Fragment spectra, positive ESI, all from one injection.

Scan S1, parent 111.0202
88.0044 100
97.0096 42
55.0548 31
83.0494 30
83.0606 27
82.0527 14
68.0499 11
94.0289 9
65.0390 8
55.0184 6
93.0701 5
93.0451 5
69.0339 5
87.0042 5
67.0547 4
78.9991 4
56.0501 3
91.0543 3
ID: Fragments with one fitting formula: 55.0184 C3H3O+. Observed at 1.5 min.

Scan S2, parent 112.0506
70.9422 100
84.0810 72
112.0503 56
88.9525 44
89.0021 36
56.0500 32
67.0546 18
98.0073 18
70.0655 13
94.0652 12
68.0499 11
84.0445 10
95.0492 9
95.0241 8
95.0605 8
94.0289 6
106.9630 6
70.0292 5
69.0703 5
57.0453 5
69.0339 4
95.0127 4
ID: Best ion formula, uncertain: C4H6N3O+. This spectrum alone may not be enough to confirm it. Some main peaks are unassigned, so the spectrum may be mixed. Observed at 1.5 min.

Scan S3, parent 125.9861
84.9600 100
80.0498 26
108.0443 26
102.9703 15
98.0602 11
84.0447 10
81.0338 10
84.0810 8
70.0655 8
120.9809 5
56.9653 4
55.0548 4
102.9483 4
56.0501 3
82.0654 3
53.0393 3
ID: Probably not a sample metabolite as such: calcium adduct ion, CaC3H4NO2+. Estimated probability 0.65. Observed at 1.5 min.

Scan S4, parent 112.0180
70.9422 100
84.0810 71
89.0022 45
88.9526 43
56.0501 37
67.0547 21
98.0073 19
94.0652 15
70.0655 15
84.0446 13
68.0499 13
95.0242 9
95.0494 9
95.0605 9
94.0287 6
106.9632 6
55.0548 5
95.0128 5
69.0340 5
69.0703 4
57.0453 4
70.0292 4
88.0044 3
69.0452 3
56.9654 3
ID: Unassigned. Observed at 1.5 min.

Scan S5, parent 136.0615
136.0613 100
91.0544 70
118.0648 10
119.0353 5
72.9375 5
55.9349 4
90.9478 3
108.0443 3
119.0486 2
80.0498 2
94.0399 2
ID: Composition C5H6N5+; not identified further. Observed at 1.5 min.

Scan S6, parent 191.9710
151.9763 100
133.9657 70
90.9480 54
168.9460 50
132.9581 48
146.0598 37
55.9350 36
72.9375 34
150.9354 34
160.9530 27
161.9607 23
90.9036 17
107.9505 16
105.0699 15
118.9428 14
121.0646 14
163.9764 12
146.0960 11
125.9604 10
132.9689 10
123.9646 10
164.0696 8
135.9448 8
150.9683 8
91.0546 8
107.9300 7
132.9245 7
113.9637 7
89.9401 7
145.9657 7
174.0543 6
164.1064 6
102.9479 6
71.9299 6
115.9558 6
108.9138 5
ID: Likely inorganic or metal-containing ion. Estimated probability 0.80. Observed at 1.5 min.

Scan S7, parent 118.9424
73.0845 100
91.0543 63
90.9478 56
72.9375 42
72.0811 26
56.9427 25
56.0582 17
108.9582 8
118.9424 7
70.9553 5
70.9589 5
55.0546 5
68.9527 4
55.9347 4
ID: Likely inorganic or metal-containing ion. Estimated probability 0.80. Observed at 1.6 min.

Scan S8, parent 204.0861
60.0449 100 C2H6NO+
84.0445 24 C4H6NO+
70.9030 20
105.0696 18
126.0544 15 C6H8NO2+ loss of C2H6O3
138.0541 12 C7H8NO2+ loss of CH6O3
136.9852 10
85.0284 10 C4H5O2+
113.9634 10
89.0423 9
204.0851 9 precursor
91.9643 9
86.0967 8 C5H12N+
107.9592 8
72.9374 8
96.0444 8 C5H6NO+
180.8861 7
158.1168 6
57.0343 6 C3H5O+
61.0402 6
84.0806 6 C5H10N+
99.0440 6 C5H7O2+
144.0654 5 C6H10NO3+ loss of C2H4O2
ID: Best ion formula, uncertain: C8H14NO5+. A better scan would help confirm this. Estimated probability 0.82. Observed at 1.6 min.

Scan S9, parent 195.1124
195.1120 100 precursor
70.0656 71 C4H8N+
89.0599 41
98.0602 34 C5H8NO+ loss of C5H7NO
93.0699 27 C7H9+
81.0702 24 C6H9+
166.9844 20
81.0337 20 C5H5O+
79.0546 18 C6H7+
67.0547 18 C5H7+
177.0536 18
95.0857 17 C7H11+
107.0854 15 C8H11+ loss of C2H4N2O2
135.1162 13
55.0547 11 C4H7+
91.0544 11 C7H7+
133.0855 10
83.0494 10 C5H7O+
125.0704 10 C6H9N2O+ loss of C4H6O
71.0224 9
149.0121 9
69.0702 9 C5H9+
177.1267 8
57.0704 8 C4H9+
145.0278 7
131.0852 7
135.0804 7 C9H11O+ loss of CH4N2O
84.0809 7 C5H10N+
177.1634 7
149.0590 6 C9H9O2+ loss of CH6N2
95.0489 6 C6H7O+
138.0656 6
121.0841 6
150.9892 6
121.0646 6 C8H9O+ loss of C2H6N2O
149.1320 6
ID: Best ion formula, uncertain: C10H15N2O2+. This spectrum alone may not be enough to confirm it. Estimated probability 0.77. Observed at 1.6 min.
Structure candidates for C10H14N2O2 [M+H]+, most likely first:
  34% O=C1C2CCCN2C(=O)C2CCCN12
  6% C=CCC1NC(=O)C2CCCN2C1=O
  3% 3,6-bis(prop-2-enyl)piperazine-2,5-dione, C=CCC1NC(=O)C(CC=C)NC1=O
  57% none of these

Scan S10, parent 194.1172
194.1164 100 precursor
120.0805 92 C8H10N+ loss of C3H6O2
188.9240 63
135.0437 54 C8H7O2+ loss of C3H9N
170.9135 41
170.9727 38
148.1117 33 C10H14N+ loss of CH2O2
148.0750 27 C9H10NO+ loss of C2H6O
105.0698 27 C8H9+ loss of C3H7NO2
141.9703 24
91.0545 21 C7H7+
170.9428 19
107.0490 18 C7H7O+ loss of C4H9NO
58.0657 18 C3H8N+
103.0542 14 C8H7+ loss of C3H9NO2
121.0644 12 C8H9O+ loss of C3H7NO
82.9335 12
152.0704 11 C8H10NO2+ loss of C3H6
98.0601 11 C5H8NO+ loss of C6H8O
165.9863 11
166.0851 10
152.9326 10
166.1219 10 C10H16NO+ loss of CO
70.0655 9 C4H8N+
93.0698 9 C7H9+
110.0602 8 C6H8NO+ loss of C5H8O
142.9774 8
156.9567 8
118.9542 8
176.0691 7
149.0593 7 C9H9O2+ loss of C2H7N
82.0653 7 C5H8N+
147.9567 7
134.0958 6 C9H12N+ loss of C2H4O2
98.0965 6 C6H12N+ loss of C5H4O2
76.0395 6 C2H6NO2+
ID: C11H16NO2+; most likely C11H15NO2 as [M+H]+. No structure assigned. Estimated probability 0.77. Observed at 1.6 min.

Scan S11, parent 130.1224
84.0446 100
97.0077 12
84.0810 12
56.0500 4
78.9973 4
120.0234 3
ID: Best ion formula, uncertain: C7H16NO+. This spectrum alone may not be enough to confirm it. Some main peaks are unassigned, so the spectrum may be mixed. Observed at 1.6 min.

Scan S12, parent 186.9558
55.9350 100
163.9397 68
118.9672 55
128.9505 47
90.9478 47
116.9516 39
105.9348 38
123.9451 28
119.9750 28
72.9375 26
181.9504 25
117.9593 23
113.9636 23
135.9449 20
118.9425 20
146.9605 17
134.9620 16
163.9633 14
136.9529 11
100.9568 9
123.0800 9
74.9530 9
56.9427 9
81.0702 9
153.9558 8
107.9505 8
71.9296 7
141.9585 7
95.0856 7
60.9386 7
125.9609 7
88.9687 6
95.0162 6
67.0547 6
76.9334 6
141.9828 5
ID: Likely inorganic or metal-containing ion. Estimated probability 0.80. Observed at 1.6 min.

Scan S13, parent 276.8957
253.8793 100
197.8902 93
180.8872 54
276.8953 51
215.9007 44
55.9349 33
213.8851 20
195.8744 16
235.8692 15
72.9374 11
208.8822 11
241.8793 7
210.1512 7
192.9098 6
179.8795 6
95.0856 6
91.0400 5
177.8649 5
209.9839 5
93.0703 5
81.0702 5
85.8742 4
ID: Likely inorganic or metal-containing ion. Estimated probability 0.80. Observed at 1.6 min.

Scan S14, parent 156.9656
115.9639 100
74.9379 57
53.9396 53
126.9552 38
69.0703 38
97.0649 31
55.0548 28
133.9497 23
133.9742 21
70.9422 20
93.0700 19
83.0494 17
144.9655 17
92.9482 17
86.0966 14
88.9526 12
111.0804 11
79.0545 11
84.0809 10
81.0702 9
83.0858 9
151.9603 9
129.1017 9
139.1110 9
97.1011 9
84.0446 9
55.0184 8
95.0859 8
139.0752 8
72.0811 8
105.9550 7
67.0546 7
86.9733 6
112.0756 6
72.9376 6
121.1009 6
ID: Likely inorganic or metal-containing ion. Estimated probability 0.80. Observed at 1.6 min.

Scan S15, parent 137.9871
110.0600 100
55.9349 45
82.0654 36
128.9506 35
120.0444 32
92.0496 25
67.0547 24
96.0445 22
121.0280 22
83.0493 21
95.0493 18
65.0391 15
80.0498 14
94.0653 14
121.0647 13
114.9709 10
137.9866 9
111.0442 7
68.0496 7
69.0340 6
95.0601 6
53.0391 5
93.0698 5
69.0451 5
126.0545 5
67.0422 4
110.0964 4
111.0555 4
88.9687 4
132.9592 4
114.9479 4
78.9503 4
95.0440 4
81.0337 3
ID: Unassigned. Observed at 1.6 min.

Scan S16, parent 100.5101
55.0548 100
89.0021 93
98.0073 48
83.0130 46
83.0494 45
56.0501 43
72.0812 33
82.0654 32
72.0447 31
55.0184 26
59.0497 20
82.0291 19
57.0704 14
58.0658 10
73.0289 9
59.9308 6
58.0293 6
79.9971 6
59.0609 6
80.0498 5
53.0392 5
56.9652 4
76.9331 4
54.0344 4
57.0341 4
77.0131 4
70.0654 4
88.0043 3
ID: No annotation. Observed at 1.6 min.

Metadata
Acquired on: Q Exactive Plus
Preparation in this study: Standard at 10 uM in 100% LC-MS-grade methanol, run on a C8 column, Q Exactive Plus.
This injection: extract: 100% LC-MS-grade methanol; material: octadecenamide; method: C8 column, Q Exactive Plus; run type: standard; dose: 10 uM
Project: Wildling Project Octadecenamide Standard
